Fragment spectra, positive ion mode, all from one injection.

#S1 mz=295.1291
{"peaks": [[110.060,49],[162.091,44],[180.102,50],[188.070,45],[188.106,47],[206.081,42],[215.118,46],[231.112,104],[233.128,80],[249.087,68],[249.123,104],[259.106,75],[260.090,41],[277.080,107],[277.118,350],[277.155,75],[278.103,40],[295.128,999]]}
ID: The ion is C14H19N2O5+. A better scan would help confirm this. Elutes at 1.2 min.

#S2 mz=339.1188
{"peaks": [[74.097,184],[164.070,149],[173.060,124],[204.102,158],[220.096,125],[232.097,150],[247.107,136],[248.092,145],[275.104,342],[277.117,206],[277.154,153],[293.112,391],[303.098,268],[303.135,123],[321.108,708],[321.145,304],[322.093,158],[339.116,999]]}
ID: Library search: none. Formula: undetermined. Neutral losses: NH3 to 322.093, 2 H2O to 303.098, CH2O2 + H2O to 275.104. Elutes at 1.2 min.

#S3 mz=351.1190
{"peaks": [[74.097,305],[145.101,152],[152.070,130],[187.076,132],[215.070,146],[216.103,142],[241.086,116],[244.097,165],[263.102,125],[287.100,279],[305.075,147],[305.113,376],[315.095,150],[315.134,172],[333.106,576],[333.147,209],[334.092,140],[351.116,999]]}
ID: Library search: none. Formula: undetermined. Neutral losses: NH3 to 334.092. Small ions: 145.101 C11H13+, 74.097 C4H12N+. Elutes at 1.2 min.

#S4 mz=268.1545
{"peaks": [[74.097,106,"C4H12N+"],[138.092,21,"C8H12NO+"],[152.071,19,"C8H10NO2+"],[171.014,42],[176.071,23],[176.108,18,"C11H14NO+ loss of C3H8O3"],[178.086,22,"C10H12NO2+ loss of C4H10O2"],[194.118,57,"C11H16NO2+ loss of C3H6O2"],[204.102,35,"C12H14NO2+ loss of C2H8O2"],[208.133,22],[222.076,28],[222.150,43,"C13H20NO2+ loss of CH2O2"],[223.107,19],[232.061,17],[232.097,23],[250.106,60],[250.144,32],[268.154,999,"C14H22NO4+ (precursor)"]]}
ID: Likely formula C14H21NO4 ([M+H]+, ion C14H22NO4+). Elutes at 1.2 min.

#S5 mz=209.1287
{"peaks": [[79.055,26,"C6H7+"],[93.070,24,"C7H9+"],[121.065,30,"C8H9O+ loss of C3H8N2O"],[135.081,26,"C9H11O+ loss of C2H6N2O"],[149.059,30,"C9H9O2+ loss of C2H8N2"],[150.092,29,"C9H12NO+ loss of C2H5NO"],[163.039,21],[163.074,25],[163.087,38,"C9H11N2O+ loss of C2H6O"],[163.123,60,"C10H15N2+ loss of CH2O2"],[165.066,34,"C8H9N2O2+ loss of C3H8"],[181.098,27,"C9H13N2O2+ loss of C2H4"],[186.061,22],[191.082,184],[191.118,300,"C11H15N2O+ loss of H2O"],[192.066,24],[192.100,20],[209.129,999,"C11H17N2O2+ (precursor)"]]}
ID: The ion is C11H17N2O2+. A better scan would help confirm this. Elutes at 1.3 min.

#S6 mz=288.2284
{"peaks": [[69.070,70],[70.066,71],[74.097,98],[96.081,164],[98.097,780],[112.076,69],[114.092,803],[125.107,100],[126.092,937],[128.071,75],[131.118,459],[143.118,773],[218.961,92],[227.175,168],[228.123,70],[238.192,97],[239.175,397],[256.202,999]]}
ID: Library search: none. Formula: undetermined. Neutral losses: CH4O to 256.202. Small ions: 143.118 C7H15N2O+, 131.118 C6H15N2O+, 128.071 C6H10NO2+, 126.092 C7H12NO+, 125.107 C7H13N2+, 114.092 C6H12NO+, 112.076 C6H10NO+, 98.097 C6H12N+, 96.081 C6H10N+, 74.097 C4H12N+, 70.066 C4H8N+, 69.070 C5H9+. Elutes at 1.3 min.

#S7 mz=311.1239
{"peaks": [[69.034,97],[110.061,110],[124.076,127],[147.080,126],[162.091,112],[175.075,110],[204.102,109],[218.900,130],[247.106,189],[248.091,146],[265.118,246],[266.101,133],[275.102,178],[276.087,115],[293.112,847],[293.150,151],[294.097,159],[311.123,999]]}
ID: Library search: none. Formula: undetermined. Neutral losses: H2O + NH3 to 276.087. Small ions: 110.061 C6H8NO+, 69.034 C4H5O+. Elutes at 1.3 min.

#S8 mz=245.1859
{"peaks": [[69.071,96,"C5H9+"],[79.055,42,"C6H7+"],[96.081,99,"C6H10N+"],[97.065,32],[114.092,999,"C6H12NO+ (piece *C(=O)CCCCCN)"],[115.076,40],[132.102,249,"C6H14NO2+ (piece *NCCCCCC(=O)O)"],[227.175,136,"C12H23N2O2+ loss of H2O"],[228.159,625,"C12H22NO3+ loss of NH3"],[245.186,424,"C12H25N2O3+ (precursor)"]]}
ID: [M+H]+ of C12H24N2O3, probably N-(6-aminohexanoyl)-6-aminohexanoic acid, NCCCCCC(=O)NCCCCCC(=O)O. Elutes at 1.4 min.
Chance of each structure for C12H24N2O3 [M+H]+: N-(6-aminohexanoyl)-6-aminohexanoic acid, NCCCCCC(=O)NCCCCCC(=O)O 74%; not listed 26%

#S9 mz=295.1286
{"peaks": [[112.087,86],[147.080,72,"C10H11O+"],[149.060,76,"C9H9O2+"],[159.081,79,"C11H11O+"],[166.123,95,"C10H16NO+"],[178.087,78,"C10H12NO2+"],[203.068,75],[206.117,72,"C12H16NO2+ loss of C2H3NO3"],[219.848,95],[231.112,79],[232.098,77,"C13H14NO3+ loss of CH5NO2"],[233.128,88],[249.123,177],[259.107,71],[277.082,149],[277.119,340,"C14H17N2O4+ loss of H2O"],[278.102,69],[295.129,999,"C14H19N2O5+ (precursor)"]]}
ID: Best ion formula, uncertain: C14H19N2O5+. Elutes at 1.4 min.

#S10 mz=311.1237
{"peaks": [[136.076,118,"C8H10NO+"],[149.060,117,"C9H9O2+"],[152.071,133,"C8H10NO2+"],[165.055,122,"C9H9O3+"],[175.076,160,"C11H11O2+"],[219.065,130,"C12H11O4+ loss of C2H8N2O2"],[221.250,119],[247.061,130,"C13H11O5+ loss of CH8N2O"],[247.108,214,"C13H15N2O3+ loss of CH2O2 + H2O"],[248.093,167,"C13H14NO4+ loss of CH5NO2"],[249.125,121,"C13H17N2O3+ loss of CH2O3"],[265.086,122],[265.119,302,"C13H17N2O4+ loss of CH2O2"],[275.103,183],[293.113,875],[293.151,165],[294.100,153],[311.123,999,"C14H19N2O6+ (precursor)"]]}
ID: Likely formula C14H18N2O6 ([M+H]+, ion C14H19N2O6+). Elutes at 1.4 min.
Chance of each structure for C14H18N2O6 [M+H]+: NC(=O)CCC(NC(Cc1ccc(O)cc1)C(=O)O)C(=O)O 44%; Glutamyltyrosine, NC(CCC(=O)NC(Cc1ccc(O)cc1)C(=O)O)C(=O)O 6%; NC(Cc1ccc(O)cc1C(=O)C(N)CCC(=O)O)C(=O)O 5%; not listed 45%

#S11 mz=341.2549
{"peaks": [[98.061,43,"C5H8NO+"],[110.060,44,"C6H8NO+"],[114.092,83,"C6H12NO+"],[131.118,107,"C6H15N2O+"],[152.107,326,"C9H14NO+"],[166.085,20],[176.107,138,"C11H14NO+"],[189.090,21],[194.118,999,"C11H16NO2+"],[203.070,24],[211.144,626,"C11H19N2O2+"],[277.119,24],[278.103,28],[295.129,25],[305.112,34],[323.126,75],[341.256,32,"C17H33N4O3+ (precursor)"]]}
ID: Likely formula C17H32N4O3 ([M+H]+, ion C17H33N4O3+). A better scan would help confirm this. Elutes at 1.4 min.

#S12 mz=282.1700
{"peaks": [[57.071,42,"C4H9+"],[74.097,506,"C4H12N+"],[149.097,23,"C10H13O+"],[152.070,24,"C8H10NO2+"],[178.087,28,"C10H12NO2+"],[190.087,31],[194.117,19],[218.081,28],[222.149,53],[224.092,17],[236.092,33],[236.129,42,"C13H18NO3+ loss of C2H6O"],[236.165,21,"C14H22NO2+ loss of CH2O2"],[246.134,22],[264.088,43],[264.121,18],[264.159,30],[282.170,999,"C15H24NO4+ (precursor)"]]}
ID: Likely formula C15H23NO4 ([M+H]+, ion C15H24NO4+). Elutes at 1.4 min.

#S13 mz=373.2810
{"peaks": [[69.071,25],[70.066,31],[84.081,54,"C5H10N+"],[85.065,31],[96.081,52,"C6H10N+"],[112.076,31],[113.108,25],[114.092,999,"C6H12NO+"],[131.118,214,"C6H15N2O+"],[225.161,27],[226.191,37],[227.175,291,"C12H23N2O2+"],[244.202,500,"C12H26N3O2+"],[326.244,103,"C17H32N3O3+ loss of CH5NO"],[338.245,31],[355.271,184,"C18H35N4O3+ loss of H2O"],[356.260,39],[373.284,337,"C18H37N4O4+ (precursor)"]]}
ID: Likely formula C18H36N4O4 ([M+H]+, ion C18H37N4O4+). Elutes at 1.4 min.

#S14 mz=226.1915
{"peaks": [[69.071,21,"C5H9+"],[71.086,15,"C5H11+"],[72.081,18,"C4H10N+"],[79.055,5],[96.081,151,"C6H10N+"],[97.065,10,"C6H9O+"],[113.108,54,"C6H13N2+"],[114.092,145,"C6H12NO+"],[226.191,999,"C12H24N3O+ (precursor)"]]}
ID: Likely formula C12H23N3O ([M+H]+, ion C12H24N3O+). Elutes at 1.5 min.

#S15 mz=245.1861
{"peaks": [[69.071,87,"C5H9+"],[79.055,40],[96.081,100,"C6H10N+"],[97.065,31],[114.092,999,"C6H12NO+ (piece *C(=O)CCCCCN)"],[115.076,44,"C6H11O2+ (piece *CCCCCC(=O)O)"],[132.102,245,"C6H14NO2+ (piece *NCCCCCC(=O)O)"],[209.165,21],[227.176,133,"C12H23N2O2+ loss of H2O"],[228.160,644,"C12H22NO3+ loss of NH3"],[245.186,402,"C12H25N2O3+ (precursor)"]]}
ID: [M+H]+ of C12H24N2O3, probably N-(6-aminohexanoyl)-6-aminohexanoic acid, NCCCCCC(=O)NCCCCCC(=O)O. Class: Fatty Acyls. Elutes at 1.5 min.
Chance of each structure for C12H24N2O3 [M+H]+: N-(6-aminohexanoyl)-6-aminohexanoic acid, NCCCCCC(=O)NCCCCCC(=O)O 74%; not listed 26%

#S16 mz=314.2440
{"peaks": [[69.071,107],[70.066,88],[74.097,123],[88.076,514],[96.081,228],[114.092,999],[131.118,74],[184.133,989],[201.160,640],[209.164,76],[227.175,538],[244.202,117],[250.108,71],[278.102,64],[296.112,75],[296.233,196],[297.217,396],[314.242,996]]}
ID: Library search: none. Candidate ion formulas, none certain: C16H32N3O3+, score 0.96. Top candidate: [M+H]+ of C16H31N3O3. Under C16H32N3O3+: fragment formulas: 244.202 C12H26N3O2+, 227.175 C12H23N2O2+, 201.160 C10H21N2O2+, 184.133 C10H18NO2+, 131.118 C6H15N2O+, 114.092 C6H12NO+, 96.081 C6H10N+, 88.076 C4H10NO+, 74.097 C4H12N+, 70.066 C4H8N+, 69.071 C5H9+. Neutral losses: NH3 to 297.217. Elutes at 1.5 min.

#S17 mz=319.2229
{"peaks": [[69.070,67,"C5H9+"],[74.097,999,"C4H12N+"],[96.081,114,"C6H10N+"],[114.092,639,"C6H12NO+"],[173.096,79,"C12H13O+"],[182.118,65],[201.090,75],[206.139,80,"C9H20NO4+"],[210.112,126],[213.091,68],[221.118,91],[227.071,67],[227.175,147],[259.108,133],[273.119,67],[301.116,132],[302.196,203],[319.219,321]]}
ID: Likely formula C15H27NO5 ([M+NH4]+, ion C15H31N2O5+). Elutes at 1.5 min.

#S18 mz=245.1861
{"peaks": [[69.071,100,"C5H9+"],[79.055,48,"C6H7+"],[96.081,102,"C6H10N+"],[97.065,34],[100.076,83,"C5H10NO+"],[114.092,999,"C6H12NO+ (piece *C(=O)CCCCCN)"],[115.076,112,"C6H11O2+ (piece *CCCCCC(=O)O)"],[132.102,293,"C6H14NO2+ (piece *NCCCCCC(=O)O)"],[210.113,21],[227.176,130,"C12H23N2O2+ loss of H2O"],[228.160,664,"C12H22NO3+ loss of NH3"],[245.187,407,"C12H25N2O3+ (precursor)"]]}
ID: [M+H]+ of C12H24N2O3, probably N-(6-aminohexanoyl)-6-aminohexanoic acid, NCCCCCC(=O)NCCCCCC(=O)O. Elutes at 1.5 min.
Chance of each structure for C12H24N2O3 [M+H]+: N-(6-aminohexanoyl)-6-aminohexanoic acid, NCCCCCC(=O)NCCCCCC(=O)O 74%; not listed 26%

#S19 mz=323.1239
{"peaks": [[74.097,111,"C4H12N+"],[122.060,132,"C7H8NO+"],[159.081,161,"C11H11O+"],[174.092,120,"C11H12NO+"],[187.076,114,"C12H11O2+"],[189.092,103,"C12H13O2+"],[203.071,129,"C12H11O3+"],[213.091,110,"C14H13O2+"],[259.105,197,"C11H17NO6+•"],[260.092,151],[263.102,113],[277.118,273],[278.102,111],[287.102,131],[291.135,186],[305.113,614],[305.150,161],[323.123,999,"C15H19N2O6+ (precursor)"]]}
ID: Best ion formula, uncertain: C15H19N2O6+. A better scan would help confirm this. Elutes at 1.6 min.

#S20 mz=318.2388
{"peaks": [[57.071,81,"C4H9+"],[74.097,999,"C4H12N+"],[79.055,20],[96.081,438,"C6H10N+"],[97.029,30],[114.092,22],[121.066,25],[137.060,26],[182.118,24],[210.113,643],[219.064,21],[227.139,441],[274.147,29],[280.151,38],[282.149,33],[290.107,22],[298.160,41],[300.160,25]]}
ID: Likely formula C15H28N2O4 ([M+NH4]+, ion C15H32N3O4+). A better scan would help confirm this. Elutes at 1.6 min.

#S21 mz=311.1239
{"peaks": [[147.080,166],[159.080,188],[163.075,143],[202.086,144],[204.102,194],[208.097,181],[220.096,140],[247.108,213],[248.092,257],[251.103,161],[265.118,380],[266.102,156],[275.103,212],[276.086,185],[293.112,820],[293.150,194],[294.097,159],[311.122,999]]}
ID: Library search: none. Formula: undetermined. Neutral losses: 2 H2O to 275.103, CH3NO to 266.102, C2H4O2 to 251.103, CH2O2 + H2O to 247.108. Elutes at 1.6 min.

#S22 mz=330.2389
{"peaks": [[57.071,72,"C4H9+"],[74.097,999,"C4H12N+"],[95.050,41,"C6H7O+"],[100.076,38],[111.044,47,"C6H7O2+"],[112.076,139,"C6H10NO+"],[113.060,28],[114.092,87,"C6H12NO+"],[128.071,140,"C6H10NO2+"],[140.070,53,"C7H10NO2+"],[194.118,47],[204.103,28],[212.129,51,"C11H18NO3+"],[221.138,23],[222.113,116],[240.123,838],[257.150,382,"C12H21N2O4+ loss of C4H11N"],[312.108,29]]}
ID: The ion is C16H32N3O4+. A better scan would help confirm this. Elutes at 1.7 min.

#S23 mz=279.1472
{"peaks": [[69.071,130,"C5H9+"],[79.054,57,"C6H7+"],[95.050,61,"C6H7O+"],[96.081,57,"C6H10N+"],[103.031,60,"C5H8Cl+"],[113.060,75,"C6H9O2+"],[114.092,274,"C6H12NO+"],[146.036,55,"C6H9ClNO+"],[148.053,330,"C6H11ClNO+"],[148.075,134],[149.036,56,"C6H10ClO2+"],[159.081,53],[166.063,527,"C6H13ClNO2+"],[233.083,50],[247.107,76],[261.085,52],[261.124,156],[262.121,999,"C12H21ClNO3+ loss of NH3"]]}
ID: Best ion formula, uncertain: C12H24ClN2O3+. Elutes at 1.7 min.

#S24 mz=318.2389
{"peaks": [[57.071,62,"C4H9+"],[74.097,999,"C4H12N+"],[94.112,51],[95.049,60,"C6H7O+"],[96.081,307,"C6H10N+"],[97.029,52,"C5H5O2+"],[100.076,224,"C5H10NO+"],[107.085,85],[114.091,114,"C6H12NO+"],[166.085,61],[199.057,73],[210.113,623],[224.772,74],[227.113,82],[227.138,537],[272.096,65]]}
ID: Likely formula C15H28N2O4 ([M+NH4]+, ion C15H32N3O4+). A better scan would help confirm this. Elutes at 1.7 min.

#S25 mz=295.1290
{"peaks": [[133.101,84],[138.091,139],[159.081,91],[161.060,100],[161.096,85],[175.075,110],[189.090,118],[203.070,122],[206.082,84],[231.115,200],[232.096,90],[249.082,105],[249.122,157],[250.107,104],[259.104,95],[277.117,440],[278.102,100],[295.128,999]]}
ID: Best ion formula, uncertain: C14H19N2O5+. Elutes at 1.7 min.

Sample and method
Source given for the study: environmental samples
Mass spectrometer: Q Exactive HF
Preparation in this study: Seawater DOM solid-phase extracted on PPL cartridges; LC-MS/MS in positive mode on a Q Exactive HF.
This injection: extract: PPL solid-phase extraction; method: LC-MS/MS positive mode, Q Exactive HF; setting: incubation experiment E1; material: seawater dissolved organic matter
Study: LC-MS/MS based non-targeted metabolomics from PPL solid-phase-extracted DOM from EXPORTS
Tags: DOM, LC-MS/MS
Accession: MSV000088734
